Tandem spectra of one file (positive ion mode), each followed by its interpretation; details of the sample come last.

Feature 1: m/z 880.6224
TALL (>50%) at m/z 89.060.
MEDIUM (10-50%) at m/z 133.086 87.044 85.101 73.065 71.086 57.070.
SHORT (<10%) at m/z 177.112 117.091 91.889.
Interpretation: Ion C42H90NO17+, likely [M+NH4]+ of C42H86O17; structure open. Elutes at 5.2 min.
Ranked candidates for C42H86O17 [M+NH4]+: CCCCCCCCCCOCCOCCOCCOCCOCCOCCOCCOCCOCCOCCOCCOCCOCCOCCOCCOCCO (0.47) | something else (0.53)

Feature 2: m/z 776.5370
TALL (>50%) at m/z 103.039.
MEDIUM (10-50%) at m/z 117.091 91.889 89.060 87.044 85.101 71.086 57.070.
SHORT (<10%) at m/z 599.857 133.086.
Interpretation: Small ions: 103.039 C4H7O3+, 89.060 C4H9O2+, 85.101 C6H13+, 71.086 C5H11+, 57.070 C4H9+. Elutes at 5.6 min.

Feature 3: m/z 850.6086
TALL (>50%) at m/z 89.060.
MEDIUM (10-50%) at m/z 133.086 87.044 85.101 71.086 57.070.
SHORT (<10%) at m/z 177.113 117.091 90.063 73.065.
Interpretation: Tentatively CCCCCCCCCCCOCCOCCOCCOCCOCCOCCOCCOCCOCCOCCOCCOCCOCCOCCOCCO or a related isomer (C41H84O16, [M+NH4]+). Elutes at 5.5 min.
Ranked candidates for C41H84O16 [M+NH4]+: CCCCCCCCCCCOCCOCCOCCOCCOCCOCCOCCOCCOCCOCCOCCOCCOCCOCCOCCO (0.40) | something else (0.60)

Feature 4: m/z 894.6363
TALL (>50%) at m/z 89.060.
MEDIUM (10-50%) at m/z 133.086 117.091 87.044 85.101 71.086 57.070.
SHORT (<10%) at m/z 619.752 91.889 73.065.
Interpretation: Ion C43H92NO17+, likely [M+NH4]+ of C43H88O17; structure open. Class: Organooxygen compounds. Elutes at 5.5 min.
Ranked candidates for C43H88O17 [M+NH4]+: CCCCCCCCCCCOCCOCCOCCOCCOCCOCCOCCOCCOCCOCCOCCOCCOCCOCCOCCOCCO (0.43) | something else (0.57)

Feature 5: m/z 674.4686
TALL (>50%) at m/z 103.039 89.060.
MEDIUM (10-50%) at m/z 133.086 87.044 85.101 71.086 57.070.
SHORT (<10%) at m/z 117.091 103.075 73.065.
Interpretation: Peaks explained: 103.039 C4H7O3+, 89.060 C4H9O2+. Tentatively CCCCCCCCCCOCCOCCOCCOCCOCCOCCOCCOCCOCCOCCOCC(=O)O or a related isomer (C32H64O13, [M+NH4]+). Elutes at 5.4 min.
Ranked candidates for C32H64O13 [M+NH4]+: CCCCCCCCCCOCCOCCOCCOCCOCCOCCOCCOCCOCCOCCOCC(=O)O (0.64) | something else (0.36)

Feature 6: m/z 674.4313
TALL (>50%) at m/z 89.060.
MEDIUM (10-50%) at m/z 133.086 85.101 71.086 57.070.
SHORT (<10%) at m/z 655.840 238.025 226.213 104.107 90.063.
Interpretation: Small ions: 133.086 C6H13O3+, 89.060 C4H9O2+, 85.101 C6H13+, 71.086 C5H11+, 57.070 C4H9+. Elutes at 5.1 min.

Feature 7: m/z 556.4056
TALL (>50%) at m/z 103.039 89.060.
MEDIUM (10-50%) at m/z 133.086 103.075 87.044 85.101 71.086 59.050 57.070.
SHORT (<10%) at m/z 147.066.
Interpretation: [M+NH4]+ of C27H54O10; probably CCCCCCCCCCCOCCOCCOCCOCCOCCOCCOCCOCC(=O)O or a near isomer. Class: Carboxylic acids and derivatives. Elutes at 5.7 min.
Ranked candidates for C27H54O10 [M+NH4]+: CCCCCCCCCCCOCCOCCOCCOCCOCCOCCOCCOCC(=O)O (0.74) | something else (0.26)

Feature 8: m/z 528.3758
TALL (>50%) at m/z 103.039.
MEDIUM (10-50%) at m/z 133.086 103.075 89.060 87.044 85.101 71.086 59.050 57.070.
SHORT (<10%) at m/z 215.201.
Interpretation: Tentatively CCCCCCCCCOCCOCCOCCOCCOCCOCCOCCOCC(=O)O (C25H50O10, [M+NH4]+). Elutes at 5.1 min.
Ranked candidates for C25H50O10 [M+NH4]+: CCCCCCCCCOCCOCCOCCOCCOCCOCCOCCOCC(=O)O (0.68) | something else (0.32)

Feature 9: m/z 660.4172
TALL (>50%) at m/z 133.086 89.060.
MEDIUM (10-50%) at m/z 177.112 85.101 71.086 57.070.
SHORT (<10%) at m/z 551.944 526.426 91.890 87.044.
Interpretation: Best ion formula, uncertain: C30H62NO14+. This spectrum alone may not be enough to confirm it. Elutes at 4.8 min.

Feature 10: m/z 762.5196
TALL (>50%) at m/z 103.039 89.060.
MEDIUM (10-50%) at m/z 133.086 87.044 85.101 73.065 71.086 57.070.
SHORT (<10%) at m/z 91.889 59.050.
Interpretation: Tentatively CCCCCCCCCCOCCOCCOCCOCCOCCOCCOCCOCCOCCOCCOCCOCCOCC(=O)O or a related isomer (C36H72O15, [M+NH4]+). Class: Carboxylic acids and derivatives. Elutes at 5.3 min.
Ranked candidates for C36H72O15 [M+NH4]+: CCCCCCCCCCOCCOCCOCCOCCOCCOCCOCCOCCOCCOCCOCCOCCOCC(=O)O (0.61) | something else (0.39)

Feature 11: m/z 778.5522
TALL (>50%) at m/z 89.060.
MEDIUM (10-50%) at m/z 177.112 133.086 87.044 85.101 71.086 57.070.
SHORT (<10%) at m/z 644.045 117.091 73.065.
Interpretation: Fragment formulas: 133.086 C6H13O3+, 89.060 C4H9O2+, 71.086 C5H11+. Ion C37H80NO15+, likely [M+NH4]+ of C37H76O15; structure open. Elutes at 5.0 min.
Ranked candidates for C37H76O15 [M+NH4]+: CCCCCCCCCOCCOCCOCCOCCOCCOCCOCCOCCOCCOCCOCCOCCOCCOCCO (0.30) | something else (0.70)

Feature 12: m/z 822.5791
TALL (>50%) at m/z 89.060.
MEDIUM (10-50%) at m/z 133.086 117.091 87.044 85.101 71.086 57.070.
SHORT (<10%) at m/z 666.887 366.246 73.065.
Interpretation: Ion C39H84NO16+, likely [M+NH4]+ of C39H80O16; structure open. Class: Organooxygen compounds. Elutes at 5.0 min.
Ranked candidates for C39H80O16 [M+NH4]+: CCCCCCCCCOCCOCCOCCOCCOCCOCCOCCOCCOCCOCCOCCOCCOCCOCCOCCO (0.43) | something else (0.57)

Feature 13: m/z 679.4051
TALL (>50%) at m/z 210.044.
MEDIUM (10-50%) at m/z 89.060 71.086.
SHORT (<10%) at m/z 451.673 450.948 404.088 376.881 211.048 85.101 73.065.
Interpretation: Small ions: 89.060 C4H9O2+, 85.101 C6H13+, 73.065 C4H9O+, 71.086 C5H11+. Elutes at 4.7 min.

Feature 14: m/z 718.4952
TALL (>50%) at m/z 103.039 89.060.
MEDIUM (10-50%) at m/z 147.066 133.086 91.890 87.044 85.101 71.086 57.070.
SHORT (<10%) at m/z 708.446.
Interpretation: Fragment formulas: 103.039 C4H7O3+, 89.060 C4H9O2+, 85.101 C6H13+, 71.086 C5H11+. Tentatively CCCCCCCCCCOCCOCCOCCOCCOCCOCCOCCOCCOCCOCCOCCOCC(=O)O or a related isomer (C34H68O14, [M+NH4]+). Elutes at 5.4 min.
Ranked candidates for C34H68O14 [M+NH4]+: CCCCCCCCCCOCCOCCOCCOCCOCCOCCOCCOCCOCCOCCOCCOCC(=O)O (0.69) | something else (0.31)

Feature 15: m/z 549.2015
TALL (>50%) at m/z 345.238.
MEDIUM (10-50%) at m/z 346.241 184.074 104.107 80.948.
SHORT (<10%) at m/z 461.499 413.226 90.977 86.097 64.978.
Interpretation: Small ions: 104.107 C5H14NO+, 86.097 C5H12N+. Elutes at 5.9 min.

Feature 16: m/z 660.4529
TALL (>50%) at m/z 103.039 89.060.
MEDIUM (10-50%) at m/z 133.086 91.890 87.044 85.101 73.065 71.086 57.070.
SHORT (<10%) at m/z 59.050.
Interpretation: Ranked ion formulas (unconfirmed): C31H66NO13+, score 0.43. Small ions: 133.086 C6H13O3+, 103.039 C4H7O3+, 89.060 C4H9O2+, 85.101 C6H13+, 71.086 C5H11+. Elutes at 5.1 min.

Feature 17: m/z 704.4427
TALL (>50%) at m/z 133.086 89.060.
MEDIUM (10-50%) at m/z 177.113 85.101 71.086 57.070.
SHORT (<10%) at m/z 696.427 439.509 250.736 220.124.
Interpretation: Best ion formula, uncertain: C32H66NO15+. This spectrum alone may not be enough to confirm it. Elutes at 4.8 min.

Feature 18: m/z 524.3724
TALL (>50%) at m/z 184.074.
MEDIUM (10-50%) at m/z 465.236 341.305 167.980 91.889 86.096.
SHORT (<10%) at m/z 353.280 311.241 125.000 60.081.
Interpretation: Ion formula C26H55NO7P+; adduct and structure open. Class: Glycerophospholipids. A better scan would help confirm this. Elutes at 5.7 min.

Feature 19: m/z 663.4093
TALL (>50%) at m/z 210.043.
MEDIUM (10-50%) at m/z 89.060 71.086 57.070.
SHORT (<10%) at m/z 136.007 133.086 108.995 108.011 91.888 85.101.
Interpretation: Small ions: 133.086 C6H13O3+, 89.060 C4H9O2+, 85.101 C6H13+, 71.086 C5H11+, 57.070 C4H9+. Elutes at 5.3 min.

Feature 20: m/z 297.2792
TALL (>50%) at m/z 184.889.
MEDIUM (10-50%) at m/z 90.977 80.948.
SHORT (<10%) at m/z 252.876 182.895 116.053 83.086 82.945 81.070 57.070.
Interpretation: Ion formula C19H37O2+; adduct and structure open. A better scan would help confirm this. Much of the strong signal is not assigned to this ion. Elutes at 6.7 min.

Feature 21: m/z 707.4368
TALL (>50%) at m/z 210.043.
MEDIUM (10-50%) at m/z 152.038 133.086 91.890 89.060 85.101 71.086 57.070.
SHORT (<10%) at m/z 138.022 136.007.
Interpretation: Small ions: 133.086 C6H13O3+, 89.060 C4H9O2+, 85.101 C6H13+, 71.086 C5H11+, 57.070 C4H9+. Elutes at 5.3 min.

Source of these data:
Organism or sample type: Mus musculus
Instrument: Q Exactive
Treatment: mono-colonized with Clostridium sporogenes
Material: feces
Title: Mono-Colonized GF Reporter Mice
Tags: Germ-free, Mouse
